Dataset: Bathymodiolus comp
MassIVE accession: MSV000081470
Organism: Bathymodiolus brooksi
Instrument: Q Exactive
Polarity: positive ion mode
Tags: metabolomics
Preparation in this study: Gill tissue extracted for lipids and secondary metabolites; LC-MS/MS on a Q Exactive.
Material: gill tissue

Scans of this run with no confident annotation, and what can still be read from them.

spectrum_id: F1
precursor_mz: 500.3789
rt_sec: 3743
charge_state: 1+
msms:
  57.0342: 10  # C3H5O+
  57.0705: 7  # C4H9+
  59.0499: 100  # C3H7O+
  67.0548: 7  # C5H7+
  69.0705: 8  # C5H9+
  79.0547: 5  # C6H7+
  81.0703: 12  # C6H9+
  83.0859: 6  # C6H11+
  86.0969: 82
  90.9771: 7
  93.0702: 7  # C7H9+
  95.0860: 10  # C7H11+
  104.1074: 7
  117.0912: 30  # C6H13O2+
  121.1014: 7  # C9H13+
  125.0000: 14
  163.0155: 16
  175.1333: 6  # C9H19O3+
  181.0260: 28
  184.0732: 9
  262.2517: 9
  270.8769: 10
  272.8728: 11
  274.8730: 8
  274.9539: 7
  275.9570: 5
  276.9502: 17
  334.8053: 12
  336.8036: 24
  337.8046: 7
  338.8007: 42
  354.7966: 5
  360.7857: 8
  362.7815: 11
  364.7804: 23
  441.2397: 6
Assignment: Tentative composition C24H54NO9+.

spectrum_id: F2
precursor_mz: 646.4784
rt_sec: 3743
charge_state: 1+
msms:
  57.0342: 5  # C3H5O+
  57.0706: 15  # C4H9+
  59.0499: 24  # C3H7O+
  67.0548: 7  # C5H7+
  69.0705: 11  # C5H9+
  71.0863: 12  # C5H11+
  81.0702: 20  # C6H9+
  83.0862: 13  # C6H11+
  85.1016: 15  # C6H13+
  89.0604: 7
  90.9768: 5
  95.0858: 21  # C7H11+
  97.1015: 11  # C7H13+
  109.1017: 13  # C8H13+
  121.1013: 4  # C9H13+
  123.1173: 5  # C9H15+
  184.0734: 11  # C5H15NO4P+
  211.2059: 5  # C14H27O+
  229.2166: 6  # C14H29O2+
  262.2531: 14  # C18H32N+
  263.2570: 16
  264.2679: 13
  285.2423: 100  # C17H33O3+
  285.2718: 5
  308.2943: 4
  362.2459: 14  # C18H37NO4P+
  502.4872: 29
  520.5060: 15
  521.5088: 6
Assignment: Tentatively the lipid PE O-30:2 (C35H68NO7P, [M+H]+).

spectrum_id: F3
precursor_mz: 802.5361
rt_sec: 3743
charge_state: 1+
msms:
  57.0705: 9  # C4H9+
  67.0547: 8  # C5H7+
  69.0706: 15  # C5H9+
  81.0705: 17  # C6H9+
  83.0859: 23  # C6H11+
  86.0969: 73  # C5H12N+
  95.0859: 14  # C7H11+
  97.1017: 13  # C7H13+
  104.1073: 9  # C5H14NO+
  109.1015: 8  # C8H13+
  121.1012: 13  # C9H13+
  123.1170: 8  # C9H15+
  135.1168: 8  # C10H15+
  146.9816: 100  # C2H5NaO4P+
  184.0733: 18
  457.1323: 10
  458.1365: 7
  462.3356: 8
  475.1447: 9
  476.1454: 8
  476.3137: 8
  502.3244: 7
  547.4719: 9
  597.4876: 10
  619.4707: 69
  620.4747: 12
Assignment: Tentative composition C44H78NNaO8P+. Class: Glycerophospholipids.

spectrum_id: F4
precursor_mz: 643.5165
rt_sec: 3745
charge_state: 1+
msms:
  59.0499: 4  # C3H7O+
  67.0549: 5  # C5H7+
  67.0600: 4
  69.0704: 6  # C5H9+
  81.0703: 8  # C6H9+
  83.0861: 5  # C6H11+
  95.0859: 8  # C7H11+
  109.1013: 6  # C8H13+
  262.2527: 62  # C18H32N+
  280.2632: 21
  500.4825: 100  # C34H62NO+
  501.4861: 16
  518.4931: 30  # C34H64NO2+
Assignment: Tentatively CCCCCCCCCC=CCCC=CC(O)C(COP(=O)(O)CCN)NC(=O)CCCCCCCCCCCCCCC or a related isomer (C36H71N2O5P, [M+H]+). Class: Sphingolipids.
Ranked candidates for C36H71N2O5P [M+H]+: CCCCCCCCCC=CCCC=CC(O)C(COP(=O)(O)CCN)NC(=O)CCCCCCCCCCCCCCC, p=28% | none of these, p=72%

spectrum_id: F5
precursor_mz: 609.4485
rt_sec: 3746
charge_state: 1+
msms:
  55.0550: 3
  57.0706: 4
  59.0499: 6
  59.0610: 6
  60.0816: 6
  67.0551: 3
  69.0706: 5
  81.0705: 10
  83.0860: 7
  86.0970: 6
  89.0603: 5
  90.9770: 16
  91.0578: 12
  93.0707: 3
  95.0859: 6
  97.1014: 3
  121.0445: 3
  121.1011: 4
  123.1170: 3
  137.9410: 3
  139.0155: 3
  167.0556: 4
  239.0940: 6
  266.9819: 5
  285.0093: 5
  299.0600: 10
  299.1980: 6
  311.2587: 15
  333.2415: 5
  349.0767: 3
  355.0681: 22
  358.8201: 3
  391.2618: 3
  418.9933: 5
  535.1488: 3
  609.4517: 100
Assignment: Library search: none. No formula scored well. By mass alone: 123.1170 C9H15+, 121.1011 C9H13+, 97.1014 C7H13+, 95.0859 C7H11+, 93.0707 C7H9+, 89.0603 C4H9O2+, 86.0970 C5H12N+, 83.0860 C6H11+, 81.0705 C6H9+, 59.0610 C2H7N2+.

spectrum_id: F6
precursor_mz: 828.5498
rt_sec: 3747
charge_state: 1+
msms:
  67.0549: 6  # C5H7+
  69.0705: 10  # C5H9+
  81.0704: 10  # C6H9+
  83.0860: 12  # C6H11+
  86.0969: 59  # C5H12N+
  95.0860: 6  # C7H11+
  97.1015: 13  # C7H13+
  104.1073: 16  # C5H14NO+
  121.1012: 7  # C9H13+
  146.9817: 100  # C2H5NaO4P+
  184.0735: 14
  235.9801: 20
  249.9997: 8
  251.9988: 23
  294.9911: 7
  295.9880: 31
  313.9984: 12
  454.1848: 8
  462.3339: 34  # C22H50NNaO5P+
  463.3389: 8
  472.1923: 12
  623.5021: 8
  645.4849: 52  # C34H71NaO7P+
  646.4852: 11
Assignment: Likely the lipid PC 38:6 (C46H80NO8P, [M+Na]+).

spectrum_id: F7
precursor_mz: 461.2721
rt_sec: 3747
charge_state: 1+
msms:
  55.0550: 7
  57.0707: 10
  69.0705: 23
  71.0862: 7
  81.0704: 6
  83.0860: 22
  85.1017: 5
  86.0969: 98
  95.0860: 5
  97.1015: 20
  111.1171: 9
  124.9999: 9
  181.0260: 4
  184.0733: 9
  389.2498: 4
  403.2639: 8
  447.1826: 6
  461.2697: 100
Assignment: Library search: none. No formula scored well. By mass alone: 111.1171 C8H15+, 97.1015 C7H13+, 86.0969 C5H12N+, 85.1017 C6H13+, 83.0860 C6H11+, 81.0704 C6H9+, 71.0862 C5H11+, 69.0705 C5H9+.

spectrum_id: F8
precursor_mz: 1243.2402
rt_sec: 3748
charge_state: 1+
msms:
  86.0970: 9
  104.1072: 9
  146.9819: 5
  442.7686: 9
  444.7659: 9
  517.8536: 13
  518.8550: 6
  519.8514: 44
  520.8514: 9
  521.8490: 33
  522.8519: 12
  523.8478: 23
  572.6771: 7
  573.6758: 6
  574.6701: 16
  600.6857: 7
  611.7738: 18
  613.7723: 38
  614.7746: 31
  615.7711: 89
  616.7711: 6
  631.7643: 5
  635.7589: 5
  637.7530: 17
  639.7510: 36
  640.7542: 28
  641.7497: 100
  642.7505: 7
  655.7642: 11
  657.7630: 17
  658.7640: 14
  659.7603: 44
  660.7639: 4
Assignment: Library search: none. No formula scored well. By mass alone: 104.1072 C5H14NO+, 86.0970 C5H12N+.

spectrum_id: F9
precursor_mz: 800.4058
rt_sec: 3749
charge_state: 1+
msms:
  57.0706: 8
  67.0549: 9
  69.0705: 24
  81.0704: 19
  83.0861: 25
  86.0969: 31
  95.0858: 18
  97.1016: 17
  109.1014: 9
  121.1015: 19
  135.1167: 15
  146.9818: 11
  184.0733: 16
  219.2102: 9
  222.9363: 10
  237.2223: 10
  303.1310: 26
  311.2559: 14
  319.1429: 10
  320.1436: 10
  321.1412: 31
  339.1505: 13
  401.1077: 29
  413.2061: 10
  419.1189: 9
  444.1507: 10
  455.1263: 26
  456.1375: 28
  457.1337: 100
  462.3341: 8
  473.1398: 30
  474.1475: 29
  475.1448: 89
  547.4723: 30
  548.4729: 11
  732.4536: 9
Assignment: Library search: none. No formula scored well. By mass alone: 135.1167 C10H15+, 121.1015 C9H13+, 109.1014 C8H13+, 97.1016 C7H13+, 95.0858 C7H11+, 86.0969 C5H12N+, 83.0861 C6H11+, 81.0704 C6H9+, 69.0705 C5H9+, 67.0549 C5H7+.

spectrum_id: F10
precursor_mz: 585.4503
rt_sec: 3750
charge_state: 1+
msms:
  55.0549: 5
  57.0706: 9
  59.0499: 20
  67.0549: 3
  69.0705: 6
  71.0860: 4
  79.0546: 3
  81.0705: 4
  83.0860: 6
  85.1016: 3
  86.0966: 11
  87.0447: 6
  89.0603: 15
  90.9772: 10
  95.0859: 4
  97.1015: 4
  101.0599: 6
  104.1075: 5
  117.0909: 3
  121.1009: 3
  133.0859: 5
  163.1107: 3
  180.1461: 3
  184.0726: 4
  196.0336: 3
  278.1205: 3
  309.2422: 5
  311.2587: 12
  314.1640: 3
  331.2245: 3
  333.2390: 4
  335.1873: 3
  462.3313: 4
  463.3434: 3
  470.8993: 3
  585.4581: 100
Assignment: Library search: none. No formula scored well. By mass alone: 133.0859 C6H13O3+, 117.0909 C6H13O2+, 104.1075 C5H14NO+, 101.0599 C5H9O2+, 97.1015 C7H13+, 95.0859 C7H11+, 89.0603 C4H9O2+, 87.0447 C4H7O2+, 86.0966 C5H12N+, 85.1016 C6H13+, 83.0860 C6H11+, 81.0705 C6H9+, 79.0546 C6H7+, 71.0860 C5H11+, 69.0705 C5H9+, 67.0549 C5H7+, 57.0706 C4H9+.

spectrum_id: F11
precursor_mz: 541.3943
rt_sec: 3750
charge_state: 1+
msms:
  57.0341: 8  # C3H5O+
  57.0706: 7  # C4H9+
  59.0499: 100  # C3H7O+
  69.0705: 7  # C5H9+
  86.0969: 6
  89.0602: 12  # C4H9O2+
  90.9770: 10
  101.0601: 26  # C5H9O2+
  104.1076: 12
  117.0912: 18  # C6H13O2+
  274.9537: 6
  284.2577: 15
Assignment: [M+H]+ of C27H56O10, probably PPG (9), CC(O)COC(C)COC(C)COC(C)COC(C)COC(C)COC(C)COC(C)COC(C)CO. Class: Organooxygen compounds.
Ranked candidates for C27H56O10 [M+H]+: PPG (9), CC(O)COC(C)COC(C)COC(C)COC(C)COC(C)COC(C)COC(C)COC(C)CO, p=70% | none of these, p=30%

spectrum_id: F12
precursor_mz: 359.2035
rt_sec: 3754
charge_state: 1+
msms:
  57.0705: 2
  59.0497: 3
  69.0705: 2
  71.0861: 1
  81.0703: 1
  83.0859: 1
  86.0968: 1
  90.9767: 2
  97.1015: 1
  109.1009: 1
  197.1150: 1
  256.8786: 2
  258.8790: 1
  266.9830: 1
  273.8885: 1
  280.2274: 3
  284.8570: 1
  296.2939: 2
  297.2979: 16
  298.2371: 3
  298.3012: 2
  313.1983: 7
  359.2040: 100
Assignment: Tentative composition C16H32NaO7+. This spectrum alone may not be enough to confirm it.

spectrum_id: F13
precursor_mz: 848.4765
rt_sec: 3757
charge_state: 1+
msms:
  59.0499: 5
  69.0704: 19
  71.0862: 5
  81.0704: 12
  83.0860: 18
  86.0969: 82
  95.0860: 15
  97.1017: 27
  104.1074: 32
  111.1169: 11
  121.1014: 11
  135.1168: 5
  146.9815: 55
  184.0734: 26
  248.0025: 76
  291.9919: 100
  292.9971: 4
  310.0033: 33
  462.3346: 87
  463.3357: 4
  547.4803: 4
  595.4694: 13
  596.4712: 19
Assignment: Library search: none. No formula scored well. By mass alone: 135.1168 C10H15+, 121.1014 C9H13+, 111.1169 C8H15+, 104.1074 C5H14NO+, 97.1017 C7H13+, 95.0860 C7H11+, 86.0969 C5H12N+, 83.0860 C6H11+, 81.0704 C6H9+, 69.0704 C5H9+.

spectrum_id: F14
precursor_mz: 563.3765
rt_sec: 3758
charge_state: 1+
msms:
  57.0705: 1  # C4H9+
  66.9491: 2
  67.0548: 1  # C5H7+
  69.0704: 1  # C5H9+
  81.0704: 1  # C6H9+
  83.0860: 1  # C6H11+
  95.0859: 2  # C7H11+
  97.1016: 1  # C7H13+
  109.1014: 1  # C8H13+
  121.1015: 1  # C9H13+
  123.1163: 1  # C9H15+
  135.1166: 1  # C10H15+
  306.2390: 3
  563.3768: 100  # C27H56NaO10+ (precursor)
Assignment: Tentative composition C27H56NaO10+. Another ion of the same compound would help confirm this.

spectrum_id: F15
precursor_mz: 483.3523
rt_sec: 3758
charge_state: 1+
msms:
  57.0343: 8  # C3H5O+
  59.0499: 100  # C3H7O+
  69.0705: 6  # C5H9+
  81.0704: 8  # C6H9+
  83.0859: 6  # C6H11+
  86.0970: 9
  89.0601: 10  # C4H9O2+
  90.9772: 6
  95.0859: 6  # C7H11+
  101.0600: 24  # C5H9O2+
  109.1015: 4  # C8H13+
  117.0911: 24  # C6H13O2+
  121.1012: 4  # C9H13+
  133.0861: 5  # C6H13O3+
Assignment: [M+H]+ of C24H50O9; probably PPG (8), CC(O)COC(C)COC(C)COC(C)COC(C)COC(C)COC(C)COC(C)CO or a near isomer. Class: Organooxygen compounds.
Ranked candidates for C24H50O9 [M+H]+: PPG (8), CC(O)COC(C)COC(C)COC(C)COC(C)COC(C)COC(C)COC(C)CO, p=13% | CC(O)COC(C)COC(C)COC(C)COCC(C)OCC(C)OCC(C)OCC(C)O, p=8% | none of these, p=79%

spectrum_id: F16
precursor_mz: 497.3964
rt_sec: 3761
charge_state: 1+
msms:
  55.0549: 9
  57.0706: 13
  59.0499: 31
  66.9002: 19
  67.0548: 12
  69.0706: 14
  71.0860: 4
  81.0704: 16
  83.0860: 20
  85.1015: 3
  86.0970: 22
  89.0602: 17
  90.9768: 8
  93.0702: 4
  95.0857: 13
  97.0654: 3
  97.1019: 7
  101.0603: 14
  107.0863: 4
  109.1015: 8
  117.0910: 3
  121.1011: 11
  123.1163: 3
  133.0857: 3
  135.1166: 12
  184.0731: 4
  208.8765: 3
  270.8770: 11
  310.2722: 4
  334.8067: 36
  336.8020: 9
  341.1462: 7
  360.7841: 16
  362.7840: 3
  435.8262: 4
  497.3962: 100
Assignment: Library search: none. No formula scored well. By mass alone: 121.1011 C9H13+, 117.0910 C6H13O2+, 109.1015 C8H13+, 107.0863 C8H11+, 101.0603 C5H9O2+, 97.1019 C7H13+, 97.0654 C6H9O+, 95.0857 C7H11+, 93.0702 C7H9+, 89.0602 C4H9O2+, 86.0970 C5H12N+, 85.1015 C6H13+, 83.0860 C6H11+, 81.0704 C6H9+, 71.0860 C5H11+, 69.0706 C5H9+, 67.0548 C5H7+, 55.0549 C4H7+.
